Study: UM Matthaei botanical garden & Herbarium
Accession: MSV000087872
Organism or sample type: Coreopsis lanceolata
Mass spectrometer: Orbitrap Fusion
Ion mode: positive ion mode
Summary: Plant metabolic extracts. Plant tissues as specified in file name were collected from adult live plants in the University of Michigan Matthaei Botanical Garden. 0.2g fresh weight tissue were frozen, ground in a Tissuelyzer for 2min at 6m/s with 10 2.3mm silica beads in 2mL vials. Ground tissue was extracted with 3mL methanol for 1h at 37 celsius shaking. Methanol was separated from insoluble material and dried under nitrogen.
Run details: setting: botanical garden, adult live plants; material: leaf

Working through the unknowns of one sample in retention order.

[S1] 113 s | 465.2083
[98.060,16] C5H8NO+
[116.071,8] C5H10NO2+
[203.139,2]
[218.081,3]
[235.108,18] C12H15N2O3+
[238.107,3]
[244.079,2]
[250.107,5] C13H16NO4+
[285.144,4]
[303.155,100] C13H23N2O6+ (C6H10O5 lost)
[465.208,65] precursor
Call: [M+H]+ of C19H32N2O11; a weak lead is COC1=C(NC(CCC(N)=O)COC2OC(CO)C(O)C(O)C2O)CC(O)(CO)CC1=O or something close to it. Estimated probability 0.51.
Candidates for C19H32N2O11 [M+H]+, with the chance of each: 0.38 COC1=C(NC(CCC(N)=O)COC2OC(CO)C(O)C(O)C2O)CC(O)(CO)CC1=O; 0.18 COC1=C(NC(CCC(N)=O)COC2C(CO)OC(O)C(O)C2O)CC(O)(CO)CC1=O; 0.03 COC1=C(NC(CO)CCC(N)=O)CC(CO)(OC2C(CO)OC(O)C(O)C2O)CC1=O; 0.41 not listed

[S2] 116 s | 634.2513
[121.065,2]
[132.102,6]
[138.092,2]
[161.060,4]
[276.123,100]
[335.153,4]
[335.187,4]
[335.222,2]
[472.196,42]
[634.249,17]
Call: Tentative formulas, best first: C31H40NO13+, score 0.31. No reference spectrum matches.

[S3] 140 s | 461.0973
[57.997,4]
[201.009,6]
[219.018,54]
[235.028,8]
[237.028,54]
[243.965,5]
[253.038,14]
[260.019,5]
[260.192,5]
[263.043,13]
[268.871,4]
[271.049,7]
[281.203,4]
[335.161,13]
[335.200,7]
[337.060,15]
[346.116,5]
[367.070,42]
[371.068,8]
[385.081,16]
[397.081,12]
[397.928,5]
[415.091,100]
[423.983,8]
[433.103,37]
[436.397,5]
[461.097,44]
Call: Likely metal adduct ion. Estimated probability 0.84.

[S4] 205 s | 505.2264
[52.991,1]
[57.066,1]
[82.911,2]
[217.140,2]
[237.765,2]
[333.079,23] C11H18NaO10+ (C10H20O2 lost)
[335.096,22] C11H20NaO10+ (C10H18O2 lost)
[335.165,5]
[335.207,3] C16H31O7+ (C5H7NaO5 lost)
[361.398,2]
[423.956,3]
[505.227,100] precursor
Call: Tentative composition C21H38NaO12+. Estimated probability 0.80.
Candidates for C21H38O12 [M+Na]+, with the chance of each: 0.14 CC(C)(O)C1CCC(C)(OC2OC(COC3OCC(O)C(O)C3O)C(O)C(O)C2O)C(O)C1; 0.86 not listed

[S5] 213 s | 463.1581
[58.890,1]
[124.932,1]
[136.059,1]
[196.914,1]
[205.047,17] C9H10NaO4+
[225.121,1]
[266.076,12] C11H15NaO6+•
[267.085,2] C11H16NaO6+ (C10H12O4 lost)
[287.055,3] C13H12NaO6+ (C8H16O4 lost)
[333.927,1]
[383.969,1]
[415.140,1]
[449.655,1]
[463.158,100] precursor
Call: Tentatively COc1cc(C(O)C(CO)Oc2c(OC)cc(C(O)C(O)CO)cc2OC)ccc1O (C21H28O10, [M+Na]+). Estimated probability 0.59.
Candidates for C21H28O10 [M+Na]+, with the chance of each: 0.59 COc1cc(C(O)C(CO)Oc2c(OC)cc(C(O)C(O)CO)cc2OC)ccc1O; 0.41 not listed

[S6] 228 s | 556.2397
[85.029,4] C4H5O2+
[91.055,3]
[103.055,2]
[105.034,4]
[105.071,2]
[119.049,14] C8H7O+
[121.065,2]
[131.049,64] C9H7O+
[133.028,3]
[133.065,7] C9H9O+
[137.060,58] C8H9O2+
[147.044,14] C9H7O2+
[149.060,7] C9H9O2+
[151.075,23] C9H11O2+
[161.060,100] C10H9O2+
[162.068,6]
[163.075,69] C10H11O2+
[165.055,7] C9H9O3+
[175.075,25] C11H11O2+
[179.070,40] C10H11O3+
[187.076,20] C12H11O2+
[189.092,2]
[193.086,7] C11H13O3+
[205.086,16] C12H13O3+
[217.086,4] C13H13O3+
[235.096,6] C13H15O4+
[251.107,3]
[279.101,9] C18H15O3+
[291.101,10] C19H15O3+
[309.112,13]
[311.128,22]
[323.128,6]
[329.140,7] C19H21O5+
[341.138,10]
[359.149,2]
Call: [M+NH4]+ of C26H34O12; a weak lead is COc1cc(C(OC2OC(CO)C(O)C(O)C2O)C(CO)Oc2ccc(C=CCO)cc2OC)ccc1O or something close to it. Estimated probability 0.53.
Candidates for C26H34O12 [M+NH4]+, with the chance of each: 0.30 Citrusin A, COc1cc(C=CCO)ccc1OC(CO)C(O)c1ccc(OC2OC(CO)C(O)C(O)C2O)c(OC)c1; 0.13 COc1ccc(C(OC2OC(CO)C(O)C(O)C2O)C(CO)Oc2ccc(C=CCO)cc2OC)cc1O; 0.11 COc1cc(C(OC2OC(CO)C(O)C(O)C2O)C(CO)Oc2ccc(C=CCO)cc2OC)ccc1O; 0.07 COc1cc(C(O)C(CO)Oc2ccc(C=CCOC3OC(CO)C(O)C(O)C3O)cc2OC)ccc1O; 0.07 COc1cc(C(O)C(COC2OC(CO)C(O)C(O)C2O)Oc2ccc(C=CCO)cc2OC)ccc1O; 0.32 not listed

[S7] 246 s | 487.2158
[118.031,1]
[146.851,1]
[147.044,1] C9H7O2+
[163.039,1] C9H7O3+
[168.066,2]
[275.069,1]
[333.080,20] C11H18NaO10+ (C10H18O lost)
[335.095,18] C11H20NaO10+ (C10H16O lost)
[389.736,1]
[487.215,100] precursor
Call: [M+Na]+ of C21H36O11; a weak lead is C=CC(C)(CCC=C(C)CO)OC1OC(COC2OCC(O)C(O)C2O)C(O)C(O)C1O or something close to it. Estimated probability 0.51.
Candidates for C21H36O11 [M+Na]+, with the chance of each: 0.17 C=CC(C)(CCC=C(C)CO)OC1OC(COC2OCC(O)C(O)C2O)C(O)C(O)C1O; 0.83 not listed

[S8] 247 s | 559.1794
[96.073,2]
[147.044,6] C9H7O2+
[182.198,2]
[225.891,2]
[289.052,3] C9H14NaO9+
[293.174,2] C15H26NaO4+
[351.106,3] C15H20NaO8+
[397.126,13] C20H22NaO7+ (C6H10O5 lost)
[479.939,2]
[515.239,3]
[559.179,100] precursor
Call: Tentative composition C26H32NaO12+. Estimated probability 0.90.
Candidates for C26H32O12 [M+Na]+, with the chance of each: 0.42 Luzonoside d, COC(=O)C1=COC(OC2OC(CO)C(O)C(O)C2O)C2C(COC(=O)C=Cc3ccc(O)cc3)CCC12; 0.13 COC(=O)C1=COC(OC2OC(CO)C(O)C(O)C2O)C2CC(COC(=O)C=Cc3ccc(O)cc3)CC12; 0.04 COc1cc(C(CCOC(=O)C=Cc2ccc(O)cc2)OC2OC(CO)C(O)C(O)C2O)cc(OC)c1O; 0.41 not listed

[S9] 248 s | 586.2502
[93.034,4]
[121.065,2]
[125.060,2]
[149.060,11] C9H9O2+
[153.091,6] C9H13O2+
[161.060,7] C10H9O2+
[177.055,17] C10H9O3+
[181.086,18] C10H13O3+
[191.070,10] C11H11O3+
[193.086,6] C11H13O3+
[209.081,100] C11H13O4+
Call: [M+NH4]+ of C27H36O13; a weak lead is Citrusin B, COc1cc(C(O)C(CO)Oc2c(OC)cc(C=CCO)cc2OC)ccc1OC1OC(CO)C(O)C(O)C1O or something close to it. Estimated probability 0.52.
Candidates for C27H36O13 [M+NH4]+, with the chance of each: 0.30 Citrusin B, COc1cc(C(O)C(CO)Oc2c(OC)cc(C=CCO)cc2OC)ccc1OC1OC(CO)C(O)C(O)C1O; 0.11 Guaiacylglycerol beta-sinapyl ether 7-O-glucoside, COc1cc(C(OC2OC(CO)C(O)C(O)C2O)C(CO)Oc2c(OC)cc(C=CCO)cc2OC)ccc1O; 0.03 COc1cc(C(O)C(CO)Oc2c(OC)cc(C=CCOC3OC(CO)C(O)C(O)C3O)cc2OC)ccc1O; 0.56 not listed

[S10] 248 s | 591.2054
[147.044,1]
[175.037,3] C8H8NaO3+
[185.043,1]
[219.063,6] C10H12NaO4+
[232.071,18] C11H13NaO4+•
[233.078,1] C11H14NaO4+
[337.092,1]
[351.105,15] C15H20NaO8+
[363.105,3] C16H20NaO8+
[365.121,11] C16H22NaO8+
[381.116,3] C16H22NaO9+
[429.152,15] C21H26NaO8+ (C6H10O5 lost)
[543.182,1]
[560.187,1]
[561.194,2] C26H34NaO12+ (CH2O lost)
[591.205,100] precursor
Call: [M+Na]+ of C27H36O13; a weak lead is Citrusin B, COc1cc(C(O)C(CO)Oc2c(OC)cc(C=CCO)cc2OC)ccc1OC1OC(CO)C(O)C(O)C1O or something close to it. Estimated probability 0.61.
Candidates for C27H36O13 [M+Na]+, with the chance of each: 0.61 Citrusin B, COc1cc(C(O)C(CO)Oc2c(OC)cc(C=CCO)cc2OC)ccc1OC1OC(CO)C(O)C(O)C1O; 0.39 not listed

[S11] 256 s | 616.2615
[93.034,3]
[133.065,2]
[149.060,7] C9H9O2+
[153.091,3]
[161.060,21] C10H9O2+
[177.055,17] C10H9O3+
[181.086,14] C10H13O3+
[191.070,11] C11H11O3+
[193.086,26] C11H13O3+
[209.081,100] C11H13O4+
Call: [M+NH4]+ of C28H38O14; a weak lead is COc1cc(C=CCO)cc(OC)c1OC(CO)C(O)c1cc(OC)c(OC2OC(CO)C(O)C(O)C2O)c(OC)c1 or something close to it. Estimated probability 0.52.
Candidates for C28H38O14 [M+NH4]+, with the chance of each: 0.11 COc1cc(C=CCO)cc(OC)c1OC(CO)C(O)c1cc(OC)c(OC2OC(CO)C(O)C(O)C2O)c(OC)c1; 0.09 COc1cc(C(O)C(COC2OC(CO)C(O)C(O)C2O)Oc2c(OC)cc(C=CCO)cc2OC)cc(OC)c1O; 0.04 COc1cc(C(O)C(CO)Oc2c(OC)cc(C=CCOC3OC(CO)C(O)C(O)C3O)cc2OC)cc(OC)c1O; 0.03 COc1cc(C(O)C(COC2C(O)OC(CO)C(O)C2O)Oc2c(OC)cc(C=CCO)cc2OC)cc(OC)c1O; 0.73 not listed

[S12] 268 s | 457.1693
[109.065,2] C7H9O+
[191.105,1] C10H16NaO2+
[192.916,1]
[203.053,1] C6H12NaO6+
[209.115,3] C10H18NaO3+
[243.049,1]
[271.042,1] C9H12NaO8+ (C10H18O3 lost)
[277.177,5] C15H26NaO3+ (C4H4O8 lost)
[287.038,1]
[289.053,3] C9H14NaO9+ (C10H16O2 lost)
[295.153,1]
[317.048,1]
[371.168,4] C16H28NaO8+ (C3H2O3 lost)
[413.178,27] C18H30NaO9+ (CO2 lost)
[439.229,2]
[457.169,100] precursor
Call: C19H30NaO11+; most likely C19H30O11 as [M+Na]+. No structure assigned. Estimated probability 0.87.

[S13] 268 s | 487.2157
[65.048,1]
[80.906,1]
[96.088,1]
[98.886,1]
[138.820,1]
[147.044,1] C9H7O2+
[213.157,1]
[289.064,1]
[295.059,2]
[315.105,1] C12H20NaO8+ (C9H16O3 lost)
[325.162,1] C15H26NaO6+ (C6H10O5 lost)
[333.044,1] C10H14NaO11+ (C11H22 lost)
[333.079,11] C11H18NaO10+ (C10H18O lost)
[335.095,14] C11H20NaO10+ (C10H16O lost)
[487.214,100] precursor
Call: [M+Na]+ of C21H36O11; a weak lead is C=CC(C)(CCC=C(C)CO)OC1OC(COC2OCC(O)C(O)C2O)C(O)C(O)C1O or something close to it. Estimated probability 0.51.
Candidates for C21H36O11 [M+Na]+, with the chance of each: 0.17 C=CC(C)(CCC=C(C)CO)OC1OC(COC2OCC(O)C(O)C2O)C(O)C(O)C1O; 0.83 not listed

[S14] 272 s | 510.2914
[71.050,2]
[85.029,2]
[87.045,3]
[93.070,2]
[97.029,4] C5H5O2+
[115.039,17] C5H7O3+
[133.050,15] C5H9O4+
[135.117,8] C10H15+
[153.128,100] C10H17O+
[295.103,2]
[510.292,11] precursor
Call: Tentative composition C23H44NO11+. Estimated probability 0.61.

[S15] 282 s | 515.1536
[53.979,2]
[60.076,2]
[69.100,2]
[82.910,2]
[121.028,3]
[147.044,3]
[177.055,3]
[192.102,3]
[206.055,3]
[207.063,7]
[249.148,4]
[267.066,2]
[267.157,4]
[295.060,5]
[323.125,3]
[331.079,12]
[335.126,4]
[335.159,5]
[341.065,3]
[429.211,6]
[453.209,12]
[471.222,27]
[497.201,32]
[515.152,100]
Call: Tentative composition C24H28NaO11+. This ion alone may not settle the call.

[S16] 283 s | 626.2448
[97.029,3]
[127.039,8] C6H7O3+
[129.055,5] C6H9O3+
[137.060,10] C8H9O2+
[145.050,9] C6H9O4+
[147.044,4]
[151.076,10] C9H11O2+
[163.075,4] C10H11O2+
[179.070,7] C10H11O3+
[189.092,5] C12H13O2+
[219.102,5] C13H15O3+
[231.049,2]
[251.088,2]
[272.200,2]
[285.114,2]
[287.128,18] C17H19O4+
[299.129,4] C18H19O4+
[311.128,5] C19H19O4+
[313.142,20] C19H21O4+
[317.066,74] C16H13O7+
[318.069,100]
[331.154,74] C19H23O5+
[343.154,16] C20H23O5+
[355.154,6] C21H23O5+
[366.359,3]
[367.155,3]
[421.164,6]
[525.175,5] C28H29O10+ (CH11NO4 lost)
[543.187,4] C28H31O11+ (CH9NO3 lost)
[561.193,4]
Call: Tentative composition C29H40NO14+. Estimated probability 0.61.
